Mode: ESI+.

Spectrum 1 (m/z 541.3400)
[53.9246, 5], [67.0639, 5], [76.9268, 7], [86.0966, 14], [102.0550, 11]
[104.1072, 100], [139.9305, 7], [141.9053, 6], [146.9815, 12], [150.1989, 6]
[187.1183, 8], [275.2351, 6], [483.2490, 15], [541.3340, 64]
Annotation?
Fragments with one fitting formula: 104.1072 C5H14NO+, 102.0550 C4H8NO2+, 86.0966 C5H12N+. Often a marker: 104.1072 (choline); isomers are possible. No confident formula. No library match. Eluted at 6.9 min.

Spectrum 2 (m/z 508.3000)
[57.0704, 4], [60.0814, 3], [69.0705, 3], [71.0860, 5] [C5H11+], [81.0702, 4]
[83.0859, 3], [86.0966, 9] [C5H12N+], [88.0395, 100] [C3H6NO2+], [95.0859, 5] [C7H11+], [97.1015, 3]
[98.9844, 6] [H4O4P+], [104.1071, 66] [C5H14NO+], [109.1014, 3], [125.0001, 4] [C2H6O4P+], [155.0108, 33] [C3H8O5P+]
[184.0735, 17] [C5H15NO4P+], [195.0031, 4], [367.3221, 4], [421.2752, 3]
Annotation?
Tentative composition C24H47NO8P+. Class: Glycerophospholipids. Eluted at 6.7 min.

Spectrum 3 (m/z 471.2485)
[67.0546, 8] [C5H7+], [90.9555, 4], [95.0858, 6] [C7H11+], [96.1060, 4], [104.1073, 5]
[107.0862, 5] [C8H11+], [134.9820, 63] [CH5NaO4P+], [144.1234, 4], [155.0108, 16], [337.2752, 17] [C21H37O3+]
[471.2489, 100] [precursor]
Best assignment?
C22H41NaO7P+; most likely C22H41O7P as [M+Na]+. No structure assigned. Class: Glycerophospholipids. This scan alone may not settle the call. Eluted at 6.7 min.
Possible structures for C22H41O7P [M+Na]+ (probability): CCCCCC=CCC=CCCCCCCCC(=O)OCC(O)COP(=O)(O)OC: 0.37; CCCCCC=CCC=CCCCCCCCC(=O)OC(CO)COP(=O)(O)OC (in silico): 0.04; not listed: 0.59

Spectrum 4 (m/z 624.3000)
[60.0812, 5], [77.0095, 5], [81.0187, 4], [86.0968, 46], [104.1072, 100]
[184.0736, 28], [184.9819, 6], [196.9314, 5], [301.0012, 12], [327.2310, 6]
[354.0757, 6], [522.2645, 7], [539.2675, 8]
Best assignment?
Fragments with one fitting formula: 104.1072 C5H14NO+, 86.0968 C5H12N+. Often a marker: 104.1072 (choline); isomers are possible. No confident formula. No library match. Eluted at 6.8 min.

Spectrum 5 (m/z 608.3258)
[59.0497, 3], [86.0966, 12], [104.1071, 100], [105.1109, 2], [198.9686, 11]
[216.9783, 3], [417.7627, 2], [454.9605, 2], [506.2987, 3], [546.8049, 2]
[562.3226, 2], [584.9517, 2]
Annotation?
Fragments with one fitting formula: 104.1071 C5H14NO+, 86.0966 C5H12N+. Often a marker: 104.1071 (choline); isomers are possible. No confident formula. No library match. Eluted at 6.8 min.

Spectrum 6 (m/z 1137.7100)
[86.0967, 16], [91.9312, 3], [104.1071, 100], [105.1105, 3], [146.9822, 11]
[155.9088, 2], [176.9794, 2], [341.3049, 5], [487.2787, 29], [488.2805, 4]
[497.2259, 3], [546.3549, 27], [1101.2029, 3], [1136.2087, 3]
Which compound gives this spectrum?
Fragments with one fitting formula: 104.1071 C5H14NO+, 86.0967 C5H12N+. Often a marker: 104.1071 (choline), 86.0967 (leucine or isoleucine immonium); isomers are possible. No confident formula. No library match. Eluted at 6.8 min.

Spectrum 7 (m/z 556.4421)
[57.0703, 3], [77.8908, 2], [87.0442, 3], [89.0599, 100] [C4H9O2+], [104.1071, 13]
[107.0705, 3], [117.0908, 2], [133.0860, 66] [C6H13O3+], [177.1121, 20] [C8H17O4+], [216.2375, 2]
[229.9990, 2], [242.1302, 2], [364.7265, 2], [371.2252, 19]
Annotation?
[M+NH4]+ of C28H58O9; probably Octaethylene glycol monododecyl ether, CCCCCCCCCCCCOCCOCCOCCOCCOCCOCCOCCOCCO or a near isomer. Class: Organooxygen compounds. Eluted at 6.9 min.
Possible structures for C28H58O9 [M+NH4]+ (probability): Octaethylene glycol monododecyl ether, CCCCCCCCCCCCOCCOCCOCCOCCOCCOCCOCCOCCO: 0.74; not listed: 0.26

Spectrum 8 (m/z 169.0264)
[57.0341, 8] [C3H5O+], [113.0000, 100] [CH6O4P+ loss of C3H4O], [117.9595, 15], [118.9674, 6], [119.9575, 4]
[135.9703, 5], [169.0265, 21] [precursor]
Best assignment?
C4H10O5P+; most likely C4H9O5P as [M+H]+. No structure assigned. Class: Organic phosphoric acids and derivatives. This scan alone may not settle the call. Eluted at 6.7 min.
Possible structures for C4H9O5P [M+H]+ (probability): methyl oxiran-2-ylmethyl hydrogen phosphate, COP(=O)(O)OCC1CO1: 0.12; COP1(=O)OCC(O)CO1: 0.03; not listed: 0.85

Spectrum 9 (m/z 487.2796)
[57.0703, 7] [C4H9+], [70.0171, 3], [71.0860, 5] [C5H11+], [85.1013, 4] [C6H13+], [104.1072, 5]
[110.0561, 3], [117.8822, 3], [146.9821, 53] [C2H5NaO4P+], [162.1308, 3], [186.9675, 5]
[341.3077, 25], [443.2525, 7] [C21H41NaO6P+ loss of C2H4O], [473.1963, 5], [487.2807, 100] [precursor]
Which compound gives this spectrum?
Tentative composition C23H45NaO7P+. Eluted at 6.8 min.
Possible structures for C23H45O7P [M+Na]+ (probability): CCCCCCCCCCCCCCCCCC(=O)OCC(O)COP1(=O)OCCO1 (in silico): 0.14; not listed: 0.86

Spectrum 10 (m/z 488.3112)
[120.9662, 2], [145.9984, 3], [176.9926, 43] [C3H7NaO5P+], [195.0027, 4], [427.2607, 8] [C21H41NaO5P+ loss of C2H7NO]
[445.2693, 100] [C21H43NaO6P+ loss of C2H5N], [446.2735, 4], [488.3149, 15] [precursor]
Best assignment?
Probably LPE O-18:1, C23H48NO6P, as [M+Na]+. Eluted at 6.9 min.

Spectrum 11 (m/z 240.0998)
[71.0858, 2], [86.0967, 62] [C5H12N+], [98.9851, 2], [104.1071, 2], [111.0065, 2]
[125.0001, 52] [C2H6O4P+], [181.0266, 42] [C5H10O5P+ loss of C3H9N], [240.1001, 100] [precursor]
Identity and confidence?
[M]+ of C8H19NO5P; a weak lead is C[N+](C)(C)CCOP(=O)(O)OCCC=O or something close to it. Class: Organic phosphoric acids and derivatives. Eluted at 6.7 min.
Possible structures (probability): Glycero-3-phosphocholine, C[N+](C)(C)CCOP(=O)([O-])OCC(O)CO as [M+H-H2O]+: 0.30; C[N+](C)(C)CCOP(=O)(O)OCCC=O as [M]+: 0.21; C[N+](C)(C)CCOP(=O)([O-])OCC1CO1 as [M+H]+: 0.06; 2-oxopropyl 2-(trimethylazaniumyl)ethyl phosphate, CC(=O)COP(=O)([O-])OCC[N+](C)(C)C as [M]+: 0.06; not listed: 0.37

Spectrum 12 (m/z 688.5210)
[67.0927, 5], [86.0967, 9], [89.0598, 100] [C4H9O2+], [104.1068, 12], [127.8727, 7]
[133.0862, 60] [C6H13O3+], [177.1121, 14] [C8H17O4+], [371.0896, 8], [489.9866, 7]
What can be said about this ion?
[M+NH4]+ of C34H70O12; a weak lead is CCCCCCCCCCCCOCCOCCOCCOCCOCCOCCOCCOCCOCCOCCOCCO or something close to it. Class: Organooxygen compounds. Eluted at 6.9 min.
Possible structures for C34H70O12 [M+NH4]+ (probability): CCCCCCCCCCCCOCCOCCOCCOCCOCCOCCOCCOCCOCCOCCOCCO: 0.67; not listed: 0.33

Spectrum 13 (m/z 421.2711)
[57.0705, 24] [C4H9+], [67.0546, 4] [C5H7+], [69.0706, 3], [71.0859, 18] [C5H11+], [81.0703, 14] [C6H9+]
[83.0858, 13] [C6H11+], [85.1015, 12] [C6H13+], [95.0856, 20] [C7H11+], [97.1013, 13] [C7H13+], [98.9843, 33] [H4O4P+]
[109.1009, 6] [C8H13+], [127.8730, 4], [155.0108, 100] [C3H8O5P+], [269.9084, 3], [321.1443, 4]
Best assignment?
Tentative composition C21H42O6P+. Class: Glycerophospholipids. Eluted at 6.7 min.
Possible structures for C21H41O6P [M+H]+ (probability): CPA(18:0/0:0), CCCCCCCCCCCCCCCCCC(=O)OCC1COP(=O)(O)O1: 0.41; not listed: 0.59

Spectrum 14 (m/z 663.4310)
[86.0965, 15] [C5H12N+], [104.1071, 100] [C5H14NO+], [105.1104, 3], [140.0686, 9] [C5H11NNaO2+], [146.9819, 15] [C2H5NaO4P+]
[176.9930, 2], [313.9698, 2], [337.2747, 2], [341.3061, 7], [487.2803, 40]
[546.3541, 27], [547.3568, 3]
Which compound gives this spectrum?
Tentative composition C31H65N2NaO9P+. Another ion of the same compound would help confirm this. Eluted at 6.8 min.

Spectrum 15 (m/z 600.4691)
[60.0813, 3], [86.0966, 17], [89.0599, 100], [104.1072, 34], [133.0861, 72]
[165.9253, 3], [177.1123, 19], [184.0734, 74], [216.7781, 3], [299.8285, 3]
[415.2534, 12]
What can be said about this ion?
Fragments with one fitting formula: 133.0861 C6H13O3+, 104.1072 C5H14NO+, 89.0599 C4H9O2+, 86.0966 C5H12N+. Often a marker: 133.0861 (polyethylene glycol unit), 104.1072 (choline), 89.0599 (polyethylene glycol unit); isomers are possible. No confident formula. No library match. Eluted at 6.9 min.

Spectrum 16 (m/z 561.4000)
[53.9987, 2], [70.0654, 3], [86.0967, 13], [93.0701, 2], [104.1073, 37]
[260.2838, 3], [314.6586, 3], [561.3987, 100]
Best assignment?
Fragments with one fitting formula: 104.1073 C5H14NO+, 93.0701 C7H9+, 86.0967 C5H12N+, 70.0654 C4H8N+. Often a marker: 104.1073 (choline), 86.0967 (leucine or isoleucine immonium); isomers are possible. No confident formula. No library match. Eluted at 6.9 min.

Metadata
Organism or sample type: Mus musculus
MS platform: Q Exactive
Run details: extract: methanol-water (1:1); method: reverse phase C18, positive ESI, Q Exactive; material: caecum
Data set: ABX 3D Mouse Plates 1-16
Keywords: 3DMouse
MassIVE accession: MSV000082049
